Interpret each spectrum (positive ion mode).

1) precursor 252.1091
252.1116 12 precursor
241.0010 6
234.0634 5
229.0752 8
209.9788 5
207.0636 7
206.0837 5
203.0217 5
194.1258 5
193.0557 6
192.0559 6
179.0062 6
177.0404 6 C7H5N4O2+ loss of C3H9NO
177.0249 9
171.0659 5 C9H7N4+ loss of CH7NO3
168.0538 6
167.0051 5
163.0790 6
163.0309 7
162.0805 19
160.0602 9
149.0090 7
148.0664 10
139.0378 8
136.0626 100 C5H6N5+
122.0271 7
121.0527 5
120.9568 7
120.0794 6
117.0552 15 C5H9O3+
110.0617 7
102.9688 6
99.0413 7
86.0970 7
84.9572 5
84.9418 5
Annotation: Likely formula C10H13N5O3 ([M+H]+, ion C10H14N5O3+). This scan alone may not settle the call. Elutes at 45 s.
Ranked candidates for C10H13N5O3 [M+H]+: cordycepin, Nc1ncnc2c1ncn2C1OC(CO)CC1O, p=0.13; 5'-deoxyadenosine, CC1OC(n2cnc3c(N)ncnc32)C(O)C1O, p=0.05; Oxetanocin A, Nc1ncnc2c1ncn2C1OC(CO)C1CO, p=0.04; Deoxyadenosine, Nc1ncnc2c1ncn2C1CC(O)C(CO)O1, p=0.04; something else, p=0.74

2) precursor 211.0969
192.9263 4
192.1114 4
171.0339 4
170.9768 3
153.0947 3
150.0631 15
149.0604 100 C9H9O2+ loss of C2H6O2
149.0348 4
129.0184 3
119.0883 3
116.0663 3
105.0330 53 C7H5O+
96.9959 3
84.9583 4
Annotation: Likely formula C11H14O4 ([M+H]+, ion C11H15O4+). This scan alone may not settle the call. Elutes at 45 s.
Ranked candidates for C11H14O4 [M+H]+: 2-(2-Hydroxyethoxy)ethyl benzoate, O=C(OCCOCCO)c1ccccc1, p=0.13; something else, p=0.87

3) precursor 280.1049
280.1032 92 precursor
263.0260 6
239.0508 6
236.1170 15
234.0943 7
218.1036 10 C10H12N5O+ loss of CH2O3
212.0167 6
196.0267 6
190.9999 8
190.9650 6
188.8175 5
186.0776 13 C9H8N5+ loss of C2H6O4
177.0905 12 C9H11N3O+•
176.0931 90
175.0897 5
164.0533 6
162.0804 10
161.0461 6 C7H5N4O+
149.0101 6
147.9865 5
147.0751 6
147.0371 6
146.0346 6 C7H4N3O+
144.9577 7
144.0639 10
137.0674 12
136.0608 100 C4H10NO4+
128.9847 6
125.0617 9
121.0639 7
120.0778 11 C3H10N3O2+
119.0481 8
119.0362 8 C5H3N4+
118.9414 6
105.0347 7
84.9557 7
Annotation: Tentative composition C11H14N5O4+. Elutes at 47 s.
Ranked candidates for C11H13N5O4 [M+H]+: decoyinine, C=C1OC(CO)(n2cnc3c(N)ncnc32)C(O)C1O, p=0.13; CC(Nc1[nH]cnc2ncnc1-2)C1OC1(CO)C(=O)O (in silico), p=0.05; something else, p=0.82

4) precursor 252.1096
252.1111 22 precursor
239.0428 8
238.9861 7
233.1297 8
221.0088 6
217.1526 6
216.0654 8
209.1562 7
209.0368 5
208.0669 6
207.1455 9
195.0612 8
192.0444 6
188.0563 5 C8H6N5O+ loss of C2H8O2
179.0338 4
176.9811 6
162.0760 25
159.0533 6
157.1198 6
156.0033 7
153.9516 6
153.0102 7
151.9713 6
144.9572 10
139.0479 7
137.0618 5
136.0626 100 C5H6N5+
135.0025 5
126.9624 6
122.0202 7
121.0651 5
120.0821 7
119.0316 4
116.9692 5
112.9873 5
84.9653 7
Annotation: Likely formula C10H13N5O3 ([M+H]+, ion C10H14N5O3+). Elutes at 49 s.
Ranked candidates for C10H13N5O3 [M+H]+: cordycepin, Nc1ncnc2c1ncn2C1OC(CO)CC1O, p=0.26; Oxetanocin A, Nc1ncnc2c1ncn2C1OC(CO)C1CO, p=0.04; 5'-deoxyadenosine, CC1OC(n2cnc3c(N)ncnc32)C(O)C1O, p=0.03; something else, p=0.67

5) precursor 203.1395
203.1373 13 precursor
193.0431 3
186.0744 3
186.0516 3
179.9851 7
177.9852 4
167.1151 4
163.0284 3
162.9717 3
159.9709 13
149.0592 6
147.9800 4
142.9801 7
142.0215 3
141.9588 8
136.9555 8
136.0763 5 C8H10NO+ loss of CH9NO2
132.1039 4
130.9680 3
130.0661 3
129.0572 3
125.9585 3
118.9435 14
118.0898 7
117.0489 3
114.9970 3
114.8530 4
113.9644 11
107.9491 4
106.9422 3
99.0605 5
97.9678 10
87.0985 5
86.0959 100 C5H12N+
84.9598 6
84.0821 4
Annotation: Likely formula C9H18N2O3 ([M+H]+, ion C9H19N2O3+). Likely class: Carboxylic acids and derivatives. Elutes at 45 s.
Ranked candidates for C9H18N2O3 [M+H]+: Ala-Leu, CC(C)CC(NC(=O)C(C)N)C(=O)O, p=0.11; Ala-Ile, CCC(C)C(NC(=O)C(C)N)C(=O)O, p=0.09; Leu-ala, CC(C)CC(N)C(=O)NC(C)C(=O)O, p=0.07; something else, p=0.73

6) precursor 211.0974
211.0938 13
199.9971 3
194.1113 5
192.0140 4
191.9743 3
190.9608 3
190.0739 6
182.0117 3
179.0740 5
167.0918 3
161.9336 3
153.9484 4
150.0641 8
150.0355 4
149.0595 100 C9H9O2+ (piece *CCOC(=O)c1ccccc1)
147.0258 3
136.1145 3
126.9983 4
116.0720 4
114.0888 3
110.1032 5
108.9132 3
106.0339 4
105.0328 65 C7H5O+ benzoyl
99.0447 8 C5H7O2+
95.0887 5
88.9504 4
86.0932 3
84.0789 4
81.0320 4
Annotation: [M+H]+ of C11H14O4, probably 2-(2-Hydroxyethoxy)ethyl benzoate, O=C(OCCOCCO)c1ccccc1. Likely class: Benzene and substituted derivatives. This scan alone may not settle the call. Elutes at 47 s.
Ranked candidates for C11H14O4 [M+H]+: 2-(2-Hydroxyethoxy)ethyl benzoate, O=C(OCCOCCO)c1ccccc1, p=0.77; something else, p=0.23

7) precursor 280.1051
280.1039 81 precursor
236.8258 4
236.1208 7
234.1041 14
220.9199 4
218.1016 5
211.0774 4
211.0192 4
209.0510 5
207.0912 7
205.0051 4
197.0283 5
190.1037 5
186.0785 6 C9H8N5+ loss of C2H6O4
177.9584 4
177.0995 5
176.0955 53 C10H12N2O+•
175.9943 4
174.9966 4
174.0525 5
164.0825 4 C8H10N3O+
162.0785 11 C7H8N5+
152.9483 4
151.9822 5
144.9899 4
144.0686 4
142.9941 4
137.0646 14
136.0627 100 C5H6N5+
127.0375 4
126.0530 7
120.0813 5 C8H10N+
119.0346 10
96.0463 5
95.0480 4
82.0338 4
Annotation: Tentative composition C11H14N5O4+. Elutes at 48 s.
Ranked candidates for C11H13N5O4 [M+H]+: decoyinine, C=C1OC(CO)(n2cnc3c(N)ncnc32)C(O)C1O, p=0.35; something else, p=0.65

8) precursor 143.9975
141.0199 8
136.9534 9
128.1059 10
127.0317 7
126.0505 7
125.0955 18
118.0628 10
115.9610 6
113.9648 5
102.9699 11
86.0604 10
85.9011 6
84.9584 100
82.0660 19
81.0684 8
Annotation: No formula scored well. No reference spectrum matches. Elutes at 47 s.

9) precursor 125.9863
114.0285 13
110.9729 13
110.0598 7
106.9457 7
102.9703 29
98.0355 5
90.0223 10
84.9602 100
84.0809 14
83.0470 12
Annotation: Likely inorganic or metal-containing ion. Elutes at 49 s.

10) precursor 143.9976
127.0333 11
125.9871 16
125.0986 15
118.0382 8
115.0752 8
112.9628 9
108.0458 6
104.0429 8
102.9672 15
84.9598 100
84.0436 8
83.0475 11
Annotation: Probably not a sample metabolite as such: calcium adduct ion, CaC3H6NO3+. Elutes at 49 s.

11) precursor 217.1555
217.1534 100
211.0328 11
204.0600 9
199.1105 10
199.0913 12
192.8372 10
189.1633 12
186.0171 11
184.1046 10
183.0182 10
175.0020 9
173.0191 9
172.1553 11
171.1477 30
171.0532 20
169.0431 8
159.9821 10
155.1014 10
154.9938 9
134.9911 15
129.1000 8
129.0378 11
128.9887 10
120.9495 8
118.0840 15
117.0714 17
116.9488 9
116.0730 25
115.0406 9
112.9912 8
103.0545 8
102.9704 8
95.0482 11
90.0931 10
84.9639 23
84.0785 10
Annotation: No formula scored well. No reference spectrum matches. Elutes at 49 s.

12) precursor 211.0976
202.0549 4
194.9459 4
187.0149 4
183.1537 4
172.0522 3
150.0643 11
149.0602 100 C9H9O2+ (piece *CCOC(=O)c1ccccc1)
125.9882 4
105.0329 41 C7H5O+ benzoyl
84.9584 5
Annotation: [M+H]+ of C11H14O4, probably 2-(2-Hydroxyethoxy)ethyl benzoate, O=C(OCCOCCO)c1ccccc1. Likely class: Benzene and substituted derivatives. This scan alone may not settle the call. Elutes at 46 s.
Ranked candidates for C11H14O4 [M+H]+: 2-(2-Hydroxyethoxy)ethyl benzoate, O=C(OCCOCCO)c1ccccc1, p=0.77; something else, p=0.23

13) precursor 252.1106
237.1332 6
235.0673 7
235.0208 6
208.9726 6
208.9320 6
205.0395 5
199.0110 7
197.1047 8
192.9997 6
192.0557 17
188.9843 8
188.0596 7
182.9816 7
182.0843 6
181.0382 12
179.0231 9
167.1176 9
163.0916 8
163.0248 22
162.0758 18
161.0058 6
153.0305 5 C6H5N2O3+ loss of C4H9N3
148.0641 10
145.1008 5
145.0151 16
137.0662 11
136.0629 100 C5H6N5+
122.9733 5
121.0510 7 C5H5N4+
119.0362 14 C5H3N4+
111.0440 6 C6H7O2+
110.9774 10
102.9685 5
91.0543 5 C7H7+
84.9582 11
83.0723 7
Annotation: Likely formula C10H13N5O3 ([M+H]+, ion C10H14N5O3+). This scan alone may not settle the call. Elutes at 44 s.
Ranked candidates for C10H13N5O3 [M+H]+: cordycepin, Nc1ncnc2c1ncn2C1OC(CO)CC1O, p=0.13; 5'-deoxyadenosine, CC1OC(n2cnc3c(N)ncnc32)C(O)C1O, p=0.05; Oxetanocin A, Nc1ncnc2c1ncn2C1OC(CO)C1CO, p=0.04; Deoxyadenosine, Nc1ncnc2c1ncn2C1CC(O)C(CO)O1, p=0.04; something else, p=0.74

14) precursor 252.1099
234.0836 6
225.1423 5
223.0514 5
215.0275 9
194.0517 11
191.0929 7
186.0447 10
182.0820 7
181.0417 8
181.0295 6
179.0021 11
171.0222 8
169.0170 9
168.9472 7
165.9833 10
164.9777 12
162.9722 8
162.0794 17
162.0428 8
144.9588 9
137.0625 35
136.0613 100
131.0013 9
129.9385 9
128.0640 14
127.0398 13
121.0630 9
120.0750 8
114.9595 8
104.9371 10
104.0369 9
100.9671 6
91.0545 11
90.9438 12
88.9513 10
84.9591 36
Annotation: Tentative composition C10H14N5O3+. Elutes at 46 s.

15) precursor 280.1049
280.1039 100 precursor
260.1478 6
256.9839 4
251.9900 4
236.1142 12 C10H14N5O2+ loss of CO2
225.0277 4
209.0408 5
205.0969 5
200.0228 5
192.0093 8
191.0236 5
180.9077 4
177.0101 6
176.0910 36
175.0879 5 C10H11N2O+
172.0842 5 C5H10N5O2+
169.0124 5
162.9648 4
162.0804 11
158.0453 5 C6H8NO4+
149.0217 9
147.0644 4
146.9967 5
137.0682 13
136.0621 94 C5H6N5+
136.0377 4
135.0841 5
127.0341 6
126.0552 9 C6H8NO2+
121.0668 5
120.0803 5 C8H10N+
119.0382 5
107.0596 4
105.0349 5
84.0438 5 C4H6NO+
83.0851 5 C6H11+
Annotation: Tentatively decoyinine, C=C1OC(CO)(n2cnc3c(N)ncnc32)C(O)C1O (C11H13N5O4, [M+H]+). Elutes at 48 s.
Ranked candidates for C11H13N5O4 [M+H]+: decoyinine, C=C1OC(CO)(n2cnc3c(N)ncnc32)C(O)C1O, p=0.58; something else, p=0.42

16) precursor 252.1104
216.0515 6
206.9891 7
199.0251 6
193.1322 8
192.0549 6
188.0567 21 C8H6N5O+ loss of C2H8O2
187.1500 7
182.0838 12
181.0459 8
180.9787 6
179.0174 7
177.0122 7
176.9760 7
176.9401 6
176.0423 8
169.0385 6
165.0562 7
163.0291 10
162.0764 24
161.0201 11
150.9794 6
146.9929 8
145.9638 6
136.0613 100 C5H6N5+
136.0389 7 C7H6NO2+
135.0698 6
122.9757 6
122.9442 7
120.0842 7
117.0520 6
107.0864 6
100.9733 6
86.0988 7
85.0303 10
84.9607 29
82.0511 8
Annotation: Likely formula C10H13N5O3 ([M+H]+, ion C10H14N5O3+). This scan alone may not settle the call. Elutes at 50 s.
Ranked candidates for C10H13N5O3 [M+H]+: cordycepin, Nc1ncnc2c1ncn2C1OC(CO)CC1O, p=0.16; 5'-deoxyadenosine, CC1OC(n2cnc3c(N)ncnc32)C(O)C1O, p=0.03; Oxetanocin A, Nc1ncnc2c1ncn2C1OC(CO)C1CO, p=0.03; something else, p=0.78

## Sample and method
Sample origin: Homo sapiens
MS platform: maXis
Material: stool
Recent antibiotic use: <6 months
Clinical group: rotavirus vaccine responder
Extract: ethanol extraction
Study: CMI - UVA Fecal Metabolomics 10.11.2018
Tags: CMI, GNPS, Fecal, Metabolomics
